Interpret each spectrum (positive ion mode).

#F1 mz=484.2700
299.257 100 C18H35O3+ loss of C3H8NO6P
88.039 65 C3H6NO2+
95.085 57 C7H11+
81.070 46 C6H9+
125.096 43
107.085 38 C8H11+
109.101 38 C8H13+
71.086 34 C5H11+
155.012 31
93.070 31 C7H9+
99.081 30 C6H11O+
106.050 26 C3H8NO3+
69.070 25 C5H9+
83.085 25 C6H11+
57.070 24 C4H9+
97.065 23 C6H9O+
300.261 23
99.044 23 C5H7O2+
Assignment: A weak lead: LPS 15:0, C21H42NO9P, [M+H]+. A better scan would help confirm this. RT 302 s.

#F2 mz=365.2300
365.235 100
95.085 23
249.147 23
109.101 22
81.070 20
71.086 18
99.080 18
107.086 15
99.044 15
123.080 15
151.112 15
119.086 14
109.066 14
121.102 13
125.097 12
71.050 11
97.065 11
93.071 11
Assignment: Low-mass fragments fit 119.086 C9H11+, 109.101 C8H13+, 109.066 C7H9O+, 107.086 C8H11+, 97.065 C6H9O+, 95.085 C7H11+, 93.071 C7H9+, 81.070 C6H9+, 71.086 C5H11+, 71.050 C4H7O+. Candidate ion formulas, none certain: C21H33O5+ 0.15. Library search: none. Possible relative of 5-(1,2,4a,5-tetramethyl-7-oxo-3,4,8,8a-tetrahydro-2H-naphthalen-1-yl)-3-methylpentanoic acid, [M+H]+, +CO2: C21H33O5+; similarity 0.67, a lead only. RT 302 s.

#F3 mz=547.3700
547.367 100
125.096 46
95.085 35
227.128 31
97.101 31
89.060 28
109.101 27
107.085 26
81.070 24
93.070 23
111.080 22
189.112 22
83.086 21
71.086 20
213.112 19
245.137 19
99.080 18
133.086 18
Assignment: Low-mass fragments fit 109.101 C8H13+, 107.085 C8H11+, 97.101 C7H13+, 95.085 C7H11+, 93.070 C7H9+, 89.060 C4H9O2+, 83.086 C6H11+, 81.070 C6H9+, 71.086 C5H11+. No formula scored well. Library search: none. RT 302 s.

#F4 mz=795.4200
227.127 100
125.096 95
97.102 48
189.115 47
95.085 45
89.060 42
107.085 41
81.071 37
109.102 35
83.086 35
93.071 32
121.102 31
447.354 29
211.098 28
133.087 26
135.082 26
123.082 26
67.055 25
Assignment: Low-mass fragments fit 109.102 C8H13+, 107.085 C8H11+, 97.102 C7H13+, 95.085 C7H11+, 93.071 C7H9+, 89.060 C4H9O2+, 83.086 C6H11+, 81.071 C6H9+, 67.055 C5H7+. No formula scored well. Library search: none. RT 303 s.

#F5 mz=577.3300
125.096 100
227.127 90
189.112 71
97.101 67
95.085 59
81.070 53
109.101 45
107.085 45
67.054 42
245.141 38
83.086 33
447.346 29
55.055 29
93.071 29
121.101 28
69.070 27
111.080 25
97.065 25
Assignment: Low-mass fragments fit 121.101 C9H13+, 109.101 C8H13+, 107.085 C8H11+, 97.101 C7H13+, 95.085 C7H11+, 93.071 C7H9+, 83.086 C6H11+, 81.070 C6H9+, 69.070 C5H9+, 67.054 C5H7+, 55.055 C4H7+. No formula scored well. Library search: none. RT 303 s.

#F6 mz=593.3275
593.327 100 C30H50NaO10+ (precursor)
227.128 68 C12H19O4+
125.096 66
97.101 42 C7H13+
189.115 41
95.085 36 C7H11+
575.318 35 C30H48NaO9+ loss of H2O
81.070 33 C6H9+
107.086 32 C8H11+
109.102 28 C8H13+
83.086 27 C6H11+
93.070 25 C7H9+
67.054 25 C5H7+
123.080 25
344.174 24
99.044 24 C5H7O2+
133.101 22 C10H13+
121.101 22 C9H13+
Assignment: Ion C30H50NaO10+, likely [M+Na]+ of C30H50O10; structure open. Another ion of the same compound would help confirm this. RT 303 s.

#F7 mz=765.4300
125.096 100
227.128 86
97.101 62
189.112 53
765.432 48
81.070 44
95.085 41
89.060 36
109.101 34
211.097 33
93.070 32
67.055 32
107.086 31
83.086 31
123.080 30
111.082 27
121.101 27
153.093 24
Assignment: Low-mass fragments fit 121.101 C9H13+, 111.082 C7H11O+, 109.101 C8H13+, 107.086 C8H11+, 97.101 C7H13+, 95.085 C7H11+, 93.070 C7H9+, 89.060 C4H9O2+, 83.086 C6H11+, 81.070 C6H9+, 67.055 C5H7+. No formula scored well. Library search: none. RT 303 s.

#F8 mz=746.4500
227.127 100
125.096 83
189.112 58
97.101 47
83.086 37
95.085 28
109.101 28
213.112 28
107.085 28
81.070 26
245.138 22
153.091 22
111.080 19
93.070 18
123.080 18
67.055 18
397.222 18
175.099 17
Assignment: Low-mass fragments fit 109.101 C8H13+, 107.085 C8H11+, 97.101 C7H13+, 95.085 C7H11+, 93.070 C7H9+, 83.086 C6H11+, 81.070 C6H9+, 67.055 C5H7+. No formula scored well. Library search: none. RT 303 s.

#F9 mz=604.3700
227.127 100 C12H19O4+
125.096 78
189.112 64 C9H17O4+
97.101 48 C7H13+
245.137 47 C12H21O5+
107.085 23 C8H11+
109.101 23 C8H13+
81.070 19 C6H9+
95.085 19 C7H11+
83.086 19 C6H11+
67.054 18 C5H7+
228.131 17
93.070 15 C7H9+
171.102 15 C9H15O3+
55.055 14 C4H7+
155.107 13 C9H15O2+
153.091 13 C9H13O2+
135.081 12 C9H11O+
Assignment: Best ion formula, uncertain: C30H54NO11+. RT 304 s.

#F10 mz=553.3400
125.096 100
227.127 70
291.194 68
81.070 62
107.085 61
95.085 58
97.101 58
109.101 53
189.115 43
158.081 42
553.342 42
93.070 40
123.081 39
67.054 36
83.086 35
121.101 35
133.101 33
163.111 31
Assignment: Low-mass fragments fit 133.101 C10H13+, 121.101 C9H13+, 109.101 C8H13+, 107.085 C8H11+, 97.101 C7H13+, 95.085 C7H11+, 93.070 C7H9+, 83.086 C6H11+, 81.070 C6H9+, 67.054 C5H7+. Candidate ion formulas, none certain: C29H50N2O6P+ 0.12. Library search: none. RT 304 s.

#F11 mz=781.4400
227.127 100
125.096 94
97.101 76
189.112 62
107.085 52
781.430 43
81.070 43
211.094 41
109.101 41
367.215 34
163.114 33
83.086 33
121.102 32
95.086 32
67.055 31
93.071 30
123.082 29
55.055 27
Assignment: Low-mass fragments fit 121.102 C9H13+, 109.101 C8H13+, 107.085 C8H11+, 97.101 C7H13+, 95.086 C7H11+, 93.071 C7H9+, 83.086 C6H11+, 81.070 C6H9+, 67.055 C5H7+, 55.055 C4H7+. No formula scored well. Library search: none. RT 304 s.

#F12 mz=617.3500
227.127 100 C12H19O4+
125.096 96
97.101 62 C7H13+
189.112 61 C9H17O4+
83.086 28 C6H11+
107.085 26 C8H11+
153.091 24 C9H13O2+
429.248 22 C22H37O8+ loss of C9H16O4
397.221 22 C21H33O7+
81.070 20 C6H9+
109.101 19 C8H13+
93.070 18 C7H9+
67.055 17 C5H7+
135.080 16 C9H11O+
111.080 16 C7H11O+
245.138 15 C12H21O5+
55.055 15 C4H7+
228.131 14
Assignment: Best ion formula, uncertain: C31H53O12+. Another ion of the same compound would help confirm this. RT 304 s.

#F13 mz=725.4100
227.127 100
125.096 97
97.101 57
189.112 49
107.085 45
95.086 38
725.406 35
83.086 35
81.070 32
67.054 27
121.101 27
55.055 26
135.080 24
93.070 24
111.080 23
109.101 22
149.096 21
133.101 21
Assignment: Low-mass fragments fit 133.101 C10H13+, 121.101 C9H13+, 109.101 C8H13+, 107.085 C8H11+, 97.101 C7H13+, 95.086 C7H11+, 93.070 C7H9+, 83.086 C6H11+, 81.070 C6H9+, 67.054 C5H7+, 55.055 C4H7+. Candidate ion formulas, none certain: C38H61O13+ 0.21. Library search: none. RT 304 s.

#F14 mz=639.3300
639.332 100 C31H52NaO12+ (precursor)
125.096 42
227.131 30
211.094 25 C9H16NaO4+
451.230 25
97.102 23 C7H13+
239.125 23 C11H20NaO4+
225.113 17 C12H17O4+
107.087 16 C8H11+
83.086 15 C6H11+
189.115 14
93.071 14 C7H9+
81.070 12 C6H9+
95.085 12 C7H11+
111.080 11 C7H11O+
109.101 11 C8H13+
121.101 10 C9H13+
437.213 10 C21H34NaO8+
Assignment: Best ion formula, uncertain: C31H52NaO12+. A better scan would help confirm this. RT 305 s.

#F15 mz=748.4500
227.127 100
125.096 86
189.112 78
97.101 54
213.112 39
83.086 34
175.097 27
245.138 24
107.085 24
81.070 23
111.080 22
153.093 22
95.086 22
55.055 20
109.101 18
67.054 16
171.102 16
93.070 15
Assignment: Low-mass fragments fit 109.101 C8H13+, 107.085 C8H11+, 97.101 C7H13+, 95.086 C7H11+, 93.070 C7H9+, 83.086 C6H11+, 81.070 C6H9+, 67.054 C5H7+, 55.055 C4H7+. Candidate ion formulas, none certain: C37H66NO14+ 0.13. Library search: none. RT 305 s.

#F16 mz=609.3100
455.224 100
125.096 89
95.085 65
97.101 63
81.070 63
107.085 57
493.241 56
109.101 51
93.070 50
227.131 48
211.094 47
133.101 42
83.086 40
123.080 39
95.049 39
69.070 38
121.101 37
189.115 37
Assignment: Low-mass fragments fit 133.101 C10H13+, 121.101 C9H13+, 109.101 C8H13+, 107.085 C8H11+, 97.101 C7H13+, 95.085 C7H11+, 93.070 C7H9+, 83.086 C6H11+, 81.070 C6H9+, 69.070 C5H9+. No formula scored well. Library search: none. RT 306 s.

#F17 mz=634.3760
227.127 100 C12H19O4+
125.096 99
97.101 56 C7H13+
189.112 52 C9H17O4+
213.112 45 C11H17O4+
83.086 37 C6H11+
429.249 33 C22H37O8+
89.060 28 C4H9O2+
107.085 28 C8H11+
383.206 27 C20H31O7+
111.080 24 C7H11O+
175.097 23 C8H15O4+
153.091 22 C9H13O2+
133.086 22 C6H13O3+
228.131 22
109.101 18 C8H13+
443.263 18 C23H39O8+ loss of C8H17NO4
135.081 17 C9H11O+
Assignment: Ion C31H56NO12+, likely [M+NH4]+ of C31H52O12; structure open. RT 306 s.

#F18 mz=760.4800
227.127 100 C12H19O4+
125.096 62
189.112 51 C9H17O4+
97.101 38 C7H13+
415.232 23 C21H35O8+
107.085 19 C8H11+
83.086 17 C6H11+
123.080 17
95.085 16 C7H11+
397.222 16 C21H33O7+
245.138 15 C12H21O5+
81.070 15 C6H9+
109.101 15 C8H13+
293.210 14 C18H29O3+
228.131 12
67.054 12 C5H7+
171.102 12 C9H15O3+
153.091 12 C9H13O2+
Assignment: Ion C39H70NO13+, likely [M+NH4]+ of C39H66O13; structure open. A better scan would help confirm this. RT 306 s.

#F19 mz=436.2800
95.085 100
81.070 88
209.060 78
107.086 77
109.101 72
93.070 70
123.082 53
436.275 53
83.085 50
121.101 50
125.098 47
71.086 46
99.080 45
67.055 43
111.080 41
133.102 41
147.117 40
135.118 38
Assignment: Low-mass fragments fit 147.117 C11H15+, 133.102 C10H13+, 121.101 C9H13+, 109.101 C8H13+, 107.086 C8H11+, 95.085 C7H11+, 93.070 C7H9+, 83.085 C6H11+, 81.070 C6H9+, 71.086 C5H11+, 67.055 C5H7+. Candidate ion formulas, none certain: C21H43NO6P+ 0.24. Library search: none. RT 306 s.

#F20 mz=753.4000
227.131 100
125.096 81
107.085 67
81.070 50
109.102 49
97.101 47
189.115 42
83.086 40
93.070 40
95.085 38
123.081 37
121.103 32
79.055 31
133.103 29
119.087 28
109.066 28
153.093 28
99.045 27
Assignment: Low-mass fragments fit 109.102 C8H13+, 107.085 C8H11+, 99.045 C5H7O2+, 97.101 C7H13+, 95.085 C7H11+, 93.070 C7H9+, 83.086 C6H11+, 81.070 C6H9+, 79.055 C6H7+. No formula scored well. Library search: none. RT 306 s.

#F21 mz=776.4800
227.127 100 C12H19O4+
125.096 82
189.112 63 C9H17O4+
97.101 49 C7H13+
107.086 32 C8H11+
183.102 29 C10H15O3+
81.070 29 C6H9+
83.086 28 C6H11+
95.085 27 C7H11+
193.123 24 C12H17O2+
109.102 24
245.138 21 C12H21O5+
67.055 20 C5H7+
93.070 20 C7H9+
55.055 19 C4H7+
153.091 18 C9H13O2+
165.091 18 C10H13O2+
123.080 18
Assignment: Best ion formula, uncertain: C39H70NO14+. A better scan would help confirm this. RT 307 s.

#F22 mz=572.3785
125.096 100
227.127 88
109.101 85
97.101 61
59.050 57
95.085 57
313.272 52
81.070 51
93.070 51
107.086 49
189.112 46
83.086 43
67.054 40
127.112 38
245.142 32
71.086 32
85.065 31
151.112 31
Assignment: Low-mass fragments fit 109.101 C8H13+, 107.086 C8H11+, 97.101 C7H13+, 95.085 C7H11+, 93.070 C7H9+, 83.086 C6H11+, 81.070 C6H9+, 71.086 C5H11+, 67.054 C5H7+, 59.050 C3H7O+. Candidate ion formulas, none certain: C30H54NO9+ 0.40. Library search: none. RT 307 s.

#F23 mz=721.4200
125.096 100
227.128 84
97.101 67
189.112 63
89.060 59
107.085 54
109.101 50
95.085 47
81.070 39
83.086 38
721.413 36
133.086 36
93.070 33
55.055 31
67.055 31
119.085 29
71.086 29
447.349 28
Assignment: Low-mass fragments fit 119.085 C9H11+, 109.101 C8H13+, 107.085 C8H11+, 97.101 C7H13+, 95.085 C7H11+, 93.070 C7H9+, 89.060 C4H9O2+, 83.086 C6H11+, 81.070 C6H9+, 71.086 C5H11+, 67.055 C5H7+, 55.055 C4H7+. No formula scored well. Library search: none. RT 307 s.

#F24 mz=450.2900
326.268 100 C19H36NO3+ loss of C3H8O3S
88.039 85 C3H6NO2+
95.085 64 C7H11+
81.070 42 C6H9+
239.236 41 C16H31O+
71.086 39 C5H11+
57.070 37 C4H9+
109.101 35 C8H13+
83.086 32 C6H11+
97.101 25 C7H13+
107.086 22 C8H11+
67.054 22 C5H7+
278.283 21 C19H36N+ loss of C3H8O6S
327.272 21
69.070 20 C5H9+
125.098 19
121.101 18 C9H13+
280.263 18 C18H34NO+ loss of C4H10O5S
Assignment: Best ion formula, uncertain: C22H44NO6S+. A better scan would help confirm this. RT 307 s.

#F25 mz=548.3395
227.127 100 C12H19O4+
213.112 80 C11H17O4+
125.096 65
83.086 50 C6H11+
189.112 48 C9H17O4+
175.097 46 C8H15O4+
357.227 42 C19H33O6+ loss of C8H17NO4
97.101 38 C7H13+
57.070 37 C4H9+
343.211 35 C18H31O6+
111.080 34 C7H11O+
127.112 28 C8H15O+
95.085 26 C7H11+
81.070 26 C6H9+
201.148 26 C11H21O3+
109.101 25 C8H13+
107.085 25 C8H11+
513.317 24
Assignment: [M+NH4]+ of C27H46O10; a weak lead is CCCCCCCC(=O)OCC(COC(=O)CCC(=O)OC(C)CC(=O)O)OC(=O)CCCCCCC or something close to it. RT 308 s.

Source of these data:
Source: Homo sapiens
Acquired on: Q Exactive
Preparation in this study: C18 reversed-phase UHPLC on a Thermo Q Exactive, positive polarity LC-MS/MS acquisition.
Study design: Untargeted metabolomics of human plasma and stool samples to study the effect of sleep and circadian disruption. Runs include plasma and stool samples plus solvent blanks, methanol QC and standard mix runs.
Method: C18 RP-UHPLC, positive mode, Q Exactive
Material: feces
Study: ONR HumanStudy
Keywords: Sleep
